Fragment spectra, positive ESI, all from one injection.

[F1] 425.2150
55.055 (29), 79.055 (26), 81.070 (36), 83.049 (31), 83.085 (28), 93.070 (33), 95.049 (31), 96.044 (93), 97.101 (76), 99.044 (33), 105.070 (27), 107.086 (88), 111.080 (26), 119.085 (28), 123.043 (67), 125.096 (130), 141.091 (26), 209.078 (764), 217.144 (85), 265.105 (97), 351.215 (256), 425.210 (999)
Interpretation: Losses from the precursor: C2H2O3 to 351.215. By mass alone: 125.096 C8H13O+, 107.086 C8H11+, 97.101 C7H13+, 96.044 C5H6NO+. RT = 4.1 min

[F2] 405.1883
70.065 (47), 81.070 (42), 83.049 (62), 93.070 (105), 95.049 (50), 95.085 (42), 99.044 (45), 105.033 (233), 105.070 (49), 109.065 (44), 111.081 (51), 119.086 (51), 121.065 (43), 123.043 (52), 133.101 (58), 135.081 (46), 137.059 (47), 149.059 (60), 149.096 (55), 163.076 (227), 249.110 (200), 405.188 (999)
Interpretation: By mass alone: 149.096 C10H13O+, 135.081 C9H11O+, 133.101 C10H13+, 121.065 C8H9O+, 119.086 C9H11+, 111.081 C7H11O+, 109.065 C7H9O+, 105.070 C8H9+, 95.085 C7H11+, 95.049 C6H7O+, 93.070 C7H9+, 83.049 C5H7O+, 81.070 C6H9+, 70.065 C4H8N+. Often a marker: 70.065 (proline immonium); isomers are possible. RT = 4.1 min

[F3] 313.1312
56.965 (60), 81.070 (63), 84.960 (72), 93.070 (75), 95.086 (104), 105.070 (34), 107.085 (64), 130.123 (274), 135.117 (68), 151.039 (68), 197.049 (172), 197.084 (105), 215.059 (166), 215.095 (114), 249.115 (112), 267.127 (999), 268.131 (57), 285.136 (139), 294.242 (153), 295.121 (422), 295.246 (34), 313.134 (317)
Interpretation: Losses from the precursor: H2O to 295.121, CO to 285.136, CH2O2 to 267.127, CH2O2 + H2O to 249.115. By mass alone: 135.117 C10H15+, 130.123 C7H16NO+, 107.085 C8H11+, 95.086 C7H11+, 93.070 C7H9+, 81.070 C6H9+. Candidate ion formulas, none certain: C15H22ClN2O3+ (71% of fragment height). RT = 4.1 min

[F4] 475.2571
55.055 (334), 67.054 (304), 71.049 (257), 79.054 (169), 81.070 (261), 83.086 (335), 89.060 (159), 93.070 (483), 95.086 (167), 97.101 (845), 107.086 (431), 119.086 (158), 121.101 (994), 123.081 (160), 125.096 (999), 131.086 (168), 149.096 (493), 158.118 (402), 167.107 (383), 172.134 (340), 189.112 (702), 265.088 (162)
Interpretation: By mass alone: 172.134 C9H18NO2+, 158.118 C8H16NO2+, 149.096 C10H13O+, 131.086 C10H11+, 125.096 C8H13O+, 123.081 C8H11O+, 121.101 C9H13+, 119.086 C9H11+, 107.086 C8H11+, 97.101 C7H13+, 95.086 C7H11+, 93.070 C7H9+, 89.060 C4H9O2+, 83.086 C6H11+, 81.070 C6H9+, 79.054 C6H7+, 71.049 C4H7O+, 67.054 C5H7+, 55.055 C4H7+. Often a marker: 89.060 (polyethylene glycol unit); isomers are possible. RT = 4.1 min

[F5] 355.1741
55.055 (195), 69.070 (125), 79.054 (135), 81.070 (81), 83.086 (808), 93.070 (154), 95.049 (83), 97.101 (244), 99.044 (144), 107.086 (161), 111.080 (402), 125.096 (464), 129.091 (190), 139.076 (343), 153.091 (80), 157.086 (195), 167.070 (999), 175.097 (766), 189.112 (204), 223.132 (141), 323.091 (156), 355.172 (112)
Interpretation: Losses from the precursor: C5H8O4 to 223.132. Candidate ion formulas, none certain: C18H27O7+ (96% of fragment height). If right, neutral C18H26O7, [M+H]+. Under C18H27O7+: assigned ions: 223.132 C13H19O3+, 189.112 C9H17O4+, 175.097 C8H15O4+, 167.070 C9H11O3+, 157.086 C8H13O3+, 153.091 C9H13O2+, 139.076 C8H11O2+, 129.091 C7H13O2+, 125.096 C8H13O+, 111.080 C7H11O+, 107.086 C8H11+, 99.044 C5H7O2+, 97.101 C7H13+, 95.049 C6H7O+, 93.070 C7H9+, 83.086 C6H11+, 81.070 C6H9+, 79.054 C6H7+, 69.070 C5H9+, 55.055 C4H7+. RT = 4.1 min

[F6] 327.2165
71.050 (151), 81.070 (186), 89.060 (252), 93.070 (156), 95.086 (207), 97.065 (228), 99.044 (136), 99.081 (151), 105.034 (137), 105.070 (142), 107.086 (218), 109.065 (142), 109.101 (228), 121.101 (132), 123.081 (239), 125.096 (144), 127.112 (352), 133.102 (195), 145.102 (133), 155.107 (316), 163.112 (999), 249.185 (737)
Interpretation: Likely formula C18H30O5 ([M+H]+, ion C18H31O5+). (p = 0.84). RT = 4.1 min.
Peaks: m/z 71.050 C4H7O+; m/z 81.070 C6H9+; m/z 93.070 C7H9+; m/z 95.086 C7H11+; m/z 97.065 C6H9O+; m/z 99.044 C5H7O2+; m/z 99.081 C6H11O+; m/z 105.034 C7H5O+; m/z 105.070 C8H9+; m/z 107.086 C8H11+; m/z 109.065 C7H9O+; m/z 109.101 C8H13+; m/z 121.101 C9H13+; m/z 123.081 C8H11O+; m/z 125.096 C8H13O+; m/z 127.112 C8H15O+; m/z 133.102 C10H13+ loss of C8H18O5; m/z 145.102 C11H13+ loss of C7H18O5; m/z 155.107 C9H15O2+ loss of C9H16O3; m/z 163.112 C11H15O+ loss of C7H16O4; m/z 249.185 C16H25O2+ loss of C2H6O3

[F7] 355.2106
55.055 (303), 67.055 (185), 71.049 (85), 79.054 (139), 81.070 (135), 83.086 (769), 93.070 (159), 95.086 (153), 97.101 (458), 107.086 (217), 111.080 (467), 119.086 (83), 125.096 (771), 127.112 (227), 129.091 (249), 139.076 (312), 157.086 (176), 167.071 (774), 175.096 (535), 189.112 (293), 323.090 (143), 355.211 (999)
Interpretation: Best ion formula, uncertain: C19H31O6+. (p = 0.88). RT = 4.1 min.
Peaks: m/z 55.055 C4H7+; m/z 67.055 C5H7+; m/z 71.049 C4H7O+; m/z 79.054 C6H7+; m/z 81.070 C6H9+; m/z 83.086 C6H11+; m/z 93.070 C7H9+; m/z 95.086 C7H11+; m/z 97.101 C7H13+; m/z 107.086 C8H11+; m/z 111.080 C7H11O+; m/z 119.086 C9H11+; m/z 125.096 C8H13O+; m/z 127.112 C8H15O+; m/z 129.091 C7H13O2+; m/z 139.076 C8H11O2+; m/z 157.086 C8H13O3+ loss of C11H18O3; m/z 167.071 C9H11O3+ loss of C10H20O3; m/z 175.096 C8H15O4+ loss of C11H16O2; m/z 189.112 C9H17O4+ loss of C10H14O2; m/z 355.211 precursor

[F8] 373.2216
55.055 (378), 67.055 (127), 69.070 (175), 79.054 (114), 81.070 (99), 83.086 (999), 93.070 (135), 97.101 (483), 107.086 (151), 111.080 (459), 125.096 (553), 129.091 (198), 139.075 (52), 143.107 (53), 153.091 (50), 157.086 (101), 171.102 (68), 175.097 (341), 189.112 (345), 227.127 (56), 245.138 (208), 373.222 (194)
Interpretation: Best ion formula, uncertain: C19H33O7+. (p = 0.88). RT = 4.1 min.
Peaks: m/z 55.055 C4H7+; m/z 67.055 C5H7+; m/z 69.070 C5H9+; m/z 79.054 C6H7+; m/z 81.070 C6H9+; m/z 83.086 C6H11+; m/z 93.070 C7H9+; m/z 97.101 C7H13+; m/z 107.086 C8H11+; m/z 111.080 C7H11O+; m/z 125.096 C8H13O+; m/z 129.091 C7H13O2+; m/z 139.075 C8H11O2+; m/z 143.107 C8H15O2+; m/z 153.091 C9H13O2+; m/z 157.086 C8H13O3+; m/z 171.102 C9H15O3+; m/z 175.097 C8H15O4+ loss of C11H18O3; m/z 189.112 C9H17O4+ loss of C10H16O3; m/z 227.127 C12H19O4+ loss of C7H14O3; m/z 245.138 C12H21O5+ loss of C7H12O2; m/z 373.222 precursor

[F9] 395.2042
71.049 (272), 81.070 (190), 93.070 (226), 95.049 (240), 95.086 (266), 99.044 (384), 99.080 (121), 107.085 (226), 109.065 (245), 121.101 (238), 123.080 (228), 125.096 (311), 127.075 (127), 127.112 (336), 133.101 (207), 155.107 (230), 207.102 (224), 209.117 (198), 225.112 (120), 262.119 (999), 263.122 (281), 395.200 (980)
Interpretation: By mass alone: 155.107 C9H15O2+, 133.101 C10H13+, 127.112 C8H15O+, 127.075 C7H11O2+, 125.096 C8H13O+, 123.080 C8H11O+, 121.101 C9H13+, 109.065 C7H9O+, 107.085 C8H11+, 99.080 C6H11O+, 99.044 C5H7O2+, 95.086 C7H11+, 95.049 C6H7O+, 93.070 C7H9+, 81.070 C6H9+, 71.049 C4H7O+. Candidate ion formulas, none certain: C19H32NaO7+ (95% of fragment height). RT = 4.1 min

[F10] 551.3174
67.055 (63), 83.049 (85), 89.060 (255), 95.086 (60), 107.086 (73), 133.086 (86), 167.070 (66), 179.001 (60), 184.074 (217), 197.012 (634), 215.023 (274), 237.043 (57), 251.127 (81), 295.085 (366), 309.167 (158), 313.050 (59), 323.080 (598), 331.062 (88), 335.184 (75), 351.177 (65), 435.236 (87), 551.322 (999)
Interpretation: By mass alone: 133.086 C6H13O3+, 107.086 C8H11+, 95.086 C7H11+, 89.060 C4H9O2+, 83.049 C5H7O+, 67.055 C5H7+. Often a marker: 89.060 (polyethylene glycol unit); isomers are possible. RT = 4.1 min

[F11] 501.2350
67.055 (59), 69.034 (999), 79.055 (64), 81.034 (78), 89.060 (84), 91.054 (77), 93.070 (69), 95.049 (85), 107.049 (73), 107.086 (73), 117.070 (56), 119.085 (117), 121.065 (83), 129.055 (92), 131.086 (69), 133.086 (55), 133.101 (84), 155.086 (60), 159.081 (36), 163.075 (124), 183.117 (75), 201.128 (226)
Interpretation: By mass alone: 155.086 C12H11+, 133.101 C10H13+, 133.086 C6H13O3+, 131.086 C10H11+, 129.055 C6H9O3+, 121.065 C8H9O+, 119.085 C9H11+, 117.070 C9H9+, 107.086 C8H11+, 107.049 C7H7O+, 95.049 C6H7O+, 93.070 C7H9+, 91.054 C7H7+, 89.060 C4H9O2+, 81.034 C5H5O+, 79.055 C6H7+, 69.034 C4H5O+, 67.055 C5H7+. Candidate ion formulas, none certain: C23H38N2O8P+ (100% of fragment height). RT = 4.1 min

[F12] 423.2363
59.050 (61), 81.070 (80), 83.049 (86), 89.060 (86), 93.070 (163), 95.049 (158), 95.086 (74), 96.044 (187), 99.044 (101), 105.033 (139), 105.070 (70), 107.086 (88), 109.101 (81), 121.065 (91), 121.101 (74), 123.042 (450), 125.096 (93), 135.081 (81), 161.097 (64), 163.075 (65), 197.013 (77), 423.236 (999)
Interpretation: Best ion formula, uncertain: C23H35O7+. This ion alone may not settle the call. (p = 0.52). RT = 4.1 min.
Peaks: m/z 59.050 C3H7O+; m/z 81.070 C6H9+; m/z 83.049 C5H7O+; m/z 89.060 C4H9O2+; m/z 93.070 C7H9+; m/z 95.049 C6H7O+; m/z 95.086 C7H11+; m/z 99.044 C5H7O2+; m/z 105.033 C7H5O+; m/z 105.070 C8H9+; m/z 107.086 C8H11+; m/z 109.101 C8H13+; m/z 121.065 C8H9O+; m/z 121.101 C9H13+; m/z 125.096 C8H13O+; m/z 135.081 C9H11O+; m/z 161.097 C11H13O+; m/z 163.075 C10H11O2+; m/z 423.236 precursor

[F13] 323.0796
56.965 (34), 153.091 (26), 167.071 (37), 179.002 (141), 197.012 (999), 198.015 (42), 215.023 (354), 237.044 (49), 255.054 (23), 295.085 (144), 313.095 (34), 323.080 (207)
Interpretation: Likely metal adduct ion. (p = 0.71). RT = 4.2 min

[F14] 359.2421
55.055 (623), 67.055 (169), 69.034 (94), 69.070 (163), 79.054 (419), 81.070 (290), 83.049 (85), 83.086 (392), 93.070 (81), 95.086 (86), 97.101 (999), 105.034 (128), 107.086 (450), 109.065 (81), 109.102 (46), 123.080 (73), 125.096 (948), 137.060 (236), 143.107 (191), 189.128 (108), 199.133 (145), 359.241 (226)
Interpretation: Best ion formula, uncertain: C19H35O6+. This ion alone may not settle the call. (p = 0.68). RT = 4.2 min.
Peaks: m/z 55.055 C4H7+; m/z 67.055 C5H7+; m/z 69.034 C4H5O+; m/z 69.070 C5H9+; m/z 79.054 C6H7+; m/z 81.070 C6H9+; m/z 83.049 C5H7O+; m/z 83.086 C6H11+; m/z 93.070 C7H9+; m/z 95.086 C7H11+; m/z 97.101 C7H13+; m/z 105.034 C7H5O+; m/z 107.086 C8H11+; m/z 109.065 C7H9O+; m/z 109.102 C8H13+; m/z 123.080 C8H11O+; m/z 125.096 C8H13O+; m/z 137.060 C8H9O2+; m/z 143.107 C8H15O2+; m/z 189.128 C13H17O+ loss of C6H18O5; m/z 199.133 C11H19O3+ loss of C8H16O3; m/z 359.241 precursor

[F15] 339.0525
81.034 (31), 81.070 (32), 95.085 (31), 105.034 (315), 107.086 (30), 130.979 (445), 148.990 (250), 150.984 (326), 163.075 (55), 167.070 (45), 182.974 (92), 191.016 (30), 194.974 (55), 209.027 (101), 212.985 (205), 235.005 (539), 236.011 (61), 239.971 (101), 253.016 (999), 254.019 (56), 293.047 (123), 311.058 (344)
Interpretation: Likely iron adduct ion: FeC14H19O6+. (p = 0.56). RT = 4.2 min

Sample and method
MS platform: Q Exactive
Method: C18 RP-UHPLC Q Exactive positive
Run type: blank
Project: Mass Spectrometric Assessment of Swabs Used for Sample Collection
Keywords: Swab, metabolomics, GNPS, feces
Repository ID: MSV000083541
